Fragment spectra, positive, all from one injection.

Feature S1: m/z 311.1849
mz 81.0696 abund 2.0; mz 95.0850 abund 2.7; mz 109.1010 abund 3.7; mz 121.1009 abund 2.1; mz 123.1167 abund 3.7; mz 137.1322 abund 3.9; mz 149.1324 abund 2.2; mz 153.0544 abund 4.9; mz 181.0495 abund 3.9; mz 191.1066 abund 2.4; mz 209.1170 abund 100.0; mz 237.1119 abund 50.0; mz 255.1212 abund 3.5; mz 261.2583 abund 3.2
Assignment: Tentative composition C17H27O5+. This ion alone may not settle the call. Estimated probability 0.88. It comes off at 1184 s.
Peaks: 237.1119 C13H17O4+ (loss of C4H10O); 209.1170 C12H17O3+ (loss of C5H10O2); 153.0544 C8H9O3+ (loss of C9H18O2)

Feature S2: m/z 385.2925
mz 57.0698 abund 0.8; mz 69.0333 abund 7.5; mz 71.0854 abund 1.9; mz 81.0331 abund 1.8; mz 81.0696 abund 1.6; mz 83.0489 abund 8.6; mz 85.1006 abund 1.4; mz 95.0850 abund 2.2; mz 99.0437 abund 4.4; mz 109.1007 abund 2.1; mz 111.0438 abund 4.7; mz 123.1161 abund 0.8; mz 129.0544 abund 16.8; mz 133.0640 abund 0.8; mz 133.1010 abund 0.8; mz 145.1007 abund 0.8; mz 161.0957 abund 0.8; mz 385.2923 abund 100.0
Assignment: Tentatively Span 40, CCCCCCCCCCCCCCCC(=O)OCC(O)C1OCC(O)C1O or a related isomer (C22H42O6, [M+H-H2O]+). This scan alone may not settle the call. Estimated probability 0.58. It comes off at 1205 s.
Possible structures (probability): Span 40, CCCCCCCCCCCCCCCC(=O)OCC(O)C1OCC(O)C1O as [M+H-H2O]+ (58%); CCCCCCCCCCCCCCCC(=O)OC1COC2C(O)COC12 as [M+H]+ (16%); something else (26%)
Peaks: 385.2923 C22H41O5+ (precursor); 161.0957 C11H13O+; 145.1007 C11H13+; 133.1010 C10H13+; 133.0640 C9H9O+; 129.0544 C6H9O3+; 123.1161 C9H15+; 111.0438 C6H7O2+; 109.1007 C8H13+; 99.0437 C5H7O2+; 95.0850 C7H11+; 85.1006 C6H13+; 83.0489 C5H7O+; 81.0696 C6H9+; 81.0331 C5H5O+; 71.0854 C5H11+; 69.0333 C4H5O+; 57.0698 C4H9+

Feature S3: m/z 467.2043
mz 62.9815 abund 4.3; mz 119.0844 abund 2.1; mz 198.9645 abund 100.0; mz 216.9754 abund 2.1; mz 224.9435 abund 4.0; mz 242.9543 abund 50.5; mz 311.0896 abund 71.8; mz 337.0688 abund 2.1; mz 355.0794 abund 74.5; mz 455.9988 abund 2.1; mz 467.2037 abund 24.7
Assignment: Ranked ion formulas (unconfirmed): C19H35N2O9S+, score 0.08. It comes off at 1195 s.

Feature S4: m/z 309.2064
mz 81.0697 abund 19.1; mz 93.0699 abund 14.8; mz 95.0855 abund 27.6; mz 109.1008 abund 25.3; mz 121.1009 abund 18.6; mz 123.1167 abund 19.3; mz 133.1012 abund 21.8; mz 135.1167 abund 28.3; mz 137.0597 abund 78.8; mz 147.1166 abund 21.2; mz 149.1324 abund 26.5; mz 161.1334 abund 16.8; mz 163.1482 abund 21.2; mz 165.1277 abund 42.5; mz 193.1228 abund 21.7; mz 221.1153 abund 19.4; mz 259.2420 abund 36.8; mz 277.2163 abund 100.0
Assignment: The ion is C18H29O4+. Estimated probability 0.91. It comes off at 1174 s.
Peaks: 193.1228 C12H17O2+ (loss of C6H12O2); 165.1277 C11H17O+ (loss of C7H12O3); 163.1482 C12H19+ (loss of C6H10O4); 149.1324 C11H17+ (loss of C7H12O4); 147.1166 C11H15+ (loss of C7H14O4); 137.0597 C8H9O2+ (loss of C10H20O2); 135.1167 C10H15+ (loss of C8H14O4); 133.1012 C10H13+ (loss of C8H16O4); 123.1167 C9H15+ (loss of C9H14O4); 121.1009 C9H13+ (loss of C9H16O4); 109.1008 C8H13+; 95.0855 C7H11+; 93.0699 C7H9+; 81.0697 C6H9+

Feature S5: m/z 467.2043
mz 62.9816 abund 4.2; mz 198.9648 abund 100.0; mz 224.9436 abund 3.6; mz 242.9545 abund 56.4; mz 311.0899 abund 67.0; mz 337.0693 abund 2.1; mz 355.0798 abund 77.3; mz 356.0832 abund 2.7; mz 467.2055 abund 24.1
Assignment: Ranked ion formulas (unconfirmed): C19H35N2O9S+, score 0.17. It comes off at 1222 s.

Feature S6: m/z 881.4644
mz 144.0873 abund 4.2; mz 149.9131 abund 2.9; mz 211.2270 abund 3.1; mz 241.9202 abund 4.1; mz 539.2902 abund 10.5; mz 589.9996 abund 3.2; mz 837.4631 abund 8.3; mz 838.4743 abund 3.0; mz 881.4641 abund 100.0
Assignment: The ion is C47H70NaO14+. This scan alone may not settle the call. It comes off at 1178 s.

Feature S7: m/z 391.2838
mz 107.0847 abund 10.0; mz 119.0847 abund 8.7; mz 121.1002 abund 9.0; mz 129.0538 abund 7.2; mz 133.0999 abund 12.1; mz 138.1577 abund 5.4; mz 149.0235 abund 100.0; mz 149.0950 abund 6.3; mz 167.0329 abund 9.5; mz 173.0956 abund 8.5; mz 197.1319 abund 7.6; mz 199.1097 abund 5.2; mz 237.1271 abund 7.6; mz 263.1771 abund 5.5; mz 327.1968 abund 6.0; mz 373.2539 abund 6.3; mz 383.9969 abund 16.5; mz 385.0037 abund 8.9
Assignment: C24H39O4+; most likely C24H38O4 as [M+H]+. No structure assigned. Estimated probability 0.90. It comes off at 1197 s.
Possible structures for C24H38O4 [M+H]+ (probability): Dioctyl Phthalate, CCCCCCCCOC(=O)c1ccccc1C(=O)OCCCCCCCC (7%); Di-n-2-propylpentylphthalate, CCCC(CCC)COC(=O)c1ccccc1C(=O)OCC(CCC)CCC (4%); something else (89%)
Peaks: 197.1319 C15H17+ (loss of C9H22O4); 173.0956 C12H13O+; 167.0329 C8H7O4+; 149.0950 C10H13O+; 149.0235 C8H5O3+; 129.0538 C6H9O3+; 121.1002 C9H13+; 119.0847 C9H11+; 107.0847 C8H11+

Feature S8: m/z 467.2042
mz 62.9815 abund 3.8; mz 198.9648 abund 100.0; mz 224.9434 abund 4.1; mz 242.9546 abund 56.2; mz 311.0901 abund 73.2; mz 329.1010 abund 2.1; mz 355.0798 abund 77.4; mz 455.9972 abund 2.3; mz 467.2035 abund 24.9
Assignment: Ranked ion formulas (unconfirmed): C19H35N2O9S+, score 0.13. It comes off at 1196 s.

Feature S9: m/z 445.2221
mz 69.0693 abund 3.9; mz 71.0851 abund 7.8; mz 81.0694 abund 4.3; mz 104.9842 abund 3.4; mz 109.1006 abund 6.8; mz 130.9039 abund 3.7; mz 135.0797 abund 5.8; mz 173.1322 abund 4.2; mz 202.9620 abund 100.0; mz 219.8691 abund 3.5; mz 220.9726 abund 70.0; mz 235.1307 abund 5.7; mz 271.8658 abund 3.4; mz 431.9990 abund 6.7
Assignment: [M+Na]+ of C20H38O7S; best candidate, uncertain: Docusate, CCCCC(CC)COC(=O)CC(C(=O)OCC(CC)CCCC)S(=O)(=O)O. Estimated probability 0.70. It comes off at 1209 s.
Possible structures for C20H38O7S [M+Na]+ (probability): Docusate, CCCCC(CC)COC(=O)CC(C(=O)OCC(CC)CCCC)S(=O)(=O)O (70%); something else (30%)
Peaks: 235.1307 C12H20NaO3+; 220.9726 C4H6NaO7S+; 202.9620 C4H4NaO6S+; 173.1322 C13H17+; 135.0797 C9H11O+; 109.1006 C8H13+; 81.0694 C6H9+; 71.0851 C5H11+

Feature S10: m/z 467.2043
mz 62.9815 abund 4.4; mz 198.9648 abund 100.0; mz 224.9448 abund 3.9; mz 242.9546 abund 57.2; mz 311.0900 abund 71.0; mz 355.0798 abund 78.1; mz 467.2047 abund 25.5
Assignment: Ranked ion formulas (unconfirmed): C19H35N2O9S+, score 0.21. It comes off at 1223 s.

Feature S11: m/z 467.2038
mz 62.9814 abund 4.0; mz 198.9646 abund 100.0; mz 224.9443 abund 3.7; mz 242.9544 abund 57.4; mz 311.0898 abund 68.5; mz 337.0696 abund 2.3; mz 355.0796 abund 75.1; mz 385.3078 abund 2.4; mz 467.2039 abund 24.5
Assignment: Ranked ion formulas (unconfirmed): C19H35N2O9S+, score 0.09. It comes off at 1212 s.

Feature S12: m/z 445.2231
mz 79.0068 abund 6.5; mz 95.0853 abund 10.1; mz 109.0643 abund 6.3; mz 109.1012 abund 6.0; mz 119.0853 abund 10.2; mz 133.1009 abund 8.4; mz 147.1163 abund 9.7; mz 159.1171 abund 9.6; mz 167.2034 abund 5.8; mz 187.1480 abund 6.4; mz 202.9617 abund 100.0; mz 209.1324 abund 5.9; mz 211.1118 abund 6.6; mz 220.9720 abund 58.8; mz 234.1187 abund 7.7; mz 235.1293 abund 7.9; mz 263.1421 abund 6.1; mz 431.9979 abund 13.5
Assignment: [M+Na]+ of C20H38O7S; best candidate, uncertain: Docusate, CCCCC(CC)COC(=O)CC(C(=O)OCC(CC)CCCC)S(=O)(=O)O. Estimated probability 0.58. It comes off at 1197 s.
Possible structures for C20H38O7S [M+Na]+ (probability): Docusate, CCCCC(CC)COC(=O)CC(C(=O)OCC(CC)CCCC)S(=O)(=O)O (58%); something else (42%)
Peaks: 235.1293 C12H20NaO3+; 220.9720 C4H6NaO7S+; 202.9617 C4H4NaO6S+; 187.1480 C14H19+; 159.1171 C12H15+; 147.1163 C11H15+; 133.1009 C10H13+; 119.0853 C9H11+; 109.1012 C8H13+; 109.0643 C7H9O+; 95.0853 C7H11+

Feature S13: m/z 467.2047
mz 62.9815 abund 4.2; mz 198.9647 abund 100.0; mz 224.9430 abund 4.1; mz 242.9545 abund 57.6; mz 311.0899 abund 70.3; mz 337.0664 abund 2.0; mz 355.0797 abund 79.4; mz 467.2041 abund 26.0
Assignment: Ranked ion formulas (unconfirmed): C19H35N2O9S+, score 0.26. It comes off at 1205 s.

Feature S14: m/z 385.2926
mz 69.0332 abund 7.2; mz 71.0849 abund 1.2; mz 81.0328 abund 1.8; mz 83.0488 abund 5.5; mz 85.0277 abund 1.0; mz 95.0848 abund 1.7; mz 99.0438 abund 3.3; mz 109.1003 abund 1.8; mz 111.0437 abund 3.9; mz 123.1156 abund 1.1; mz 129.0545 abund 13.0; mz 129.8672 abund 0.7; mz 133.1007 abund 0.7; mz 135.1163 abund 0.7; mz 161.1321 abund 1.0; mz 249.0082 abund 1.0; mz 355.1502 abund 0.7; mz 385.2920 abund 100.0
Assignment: Tentatively Span 40, CCCCCCCCCCCCCCCC(=O)OCC(O)C1OCC(O)C1O or a related isomer (C22H42O6, [M+H-H2O]+). Estimated probability 0.61. It comes off at 1206 s.
Possible structures (probability): Span 40, CCCCCCCCCCCCCCCC(=O)OCC(O)C1OCC(O)C1O as [M+H-H2O]+ (61%); CCCCCCCCCCCCCCCC(=O)OC1COC2C(O)COC12 as [M+H]+ (18%); something else (21%)
Peaks: 385.2920 C22H41O5+ (precursor); 161.1321 C12H17+; 135.1163 C10H15+; 133.1007 C10H13+; 129.0545 C6H9O3+; 111.0437 C6H7O2+; 109.1003 C8H13+; 99.0438 C5H7O2+; 95.0848 C7H11+; 85.0277 C4H5O2+; 83.0488 C5H7O+; 81.0328 C5H5O+; 71.0849 C5H11+; 69.0332 C4H5O+

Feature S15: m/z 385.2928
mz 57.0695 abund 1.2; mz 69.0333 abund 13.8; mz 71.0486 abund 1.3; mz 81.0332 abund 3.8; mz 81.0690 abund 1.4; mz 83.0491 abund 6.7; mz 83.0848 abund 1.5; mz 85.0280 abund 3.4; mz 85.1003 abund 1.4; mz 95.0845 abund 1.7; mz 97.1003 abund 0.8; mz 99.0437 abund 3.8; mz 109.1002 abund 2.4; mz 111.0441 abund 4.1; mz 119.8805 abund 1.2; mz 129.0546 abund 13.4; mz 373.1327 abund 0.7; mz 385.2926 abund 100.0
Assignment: Tentatively Span 40, CCCCCCCCCCCCCCCC(=O)OCC(O)C1OCC(O)C1O or a related isomer (C22H42O6, [M+H-H2O]+). Estimated probability 0.63. It comes off at 1225 s.
Possible structures (probability): Span 40, CCCCCCCCCCCCCCCC(=O)OCC(O)C1OCC(O)C1O as [M+H-H2O]+ (63%); CCCCCCCCCCCCCCCC(=O)OC1COC2C(O)COC12 as [M+H]+ (18%); something else (19%)
Peaks: 385.2926 C22H41O5+ (precursor); 129.0546 C6H9O3+; 111.0441 C6H7O2+; 109.1002 C8H13+; 99.0437 C5H7O2+; 97.1003 C7H13+; 95.0845 C7H11+; 85.1003 C6H13+; 85.0280 C4H5O2+; 83.0848 C6H11+; 83.0491 C5H7O+; 81.0690 C6H9+; 81.0332 C5H5O+; 71.0486 C4H7O+; 69.0333 C4H5O+; 57.0695 C4H9+

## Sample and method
Source given for the study: environmental samples
Mass spectrometer: Q Exactive
Preparation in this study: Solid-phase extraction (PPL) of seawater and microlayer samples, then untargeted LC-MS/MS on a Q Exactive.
Extract: solid-phase extraction (PPL)
Material: dissolved organic matter
Setting: seaspray mesocosm
Dataset: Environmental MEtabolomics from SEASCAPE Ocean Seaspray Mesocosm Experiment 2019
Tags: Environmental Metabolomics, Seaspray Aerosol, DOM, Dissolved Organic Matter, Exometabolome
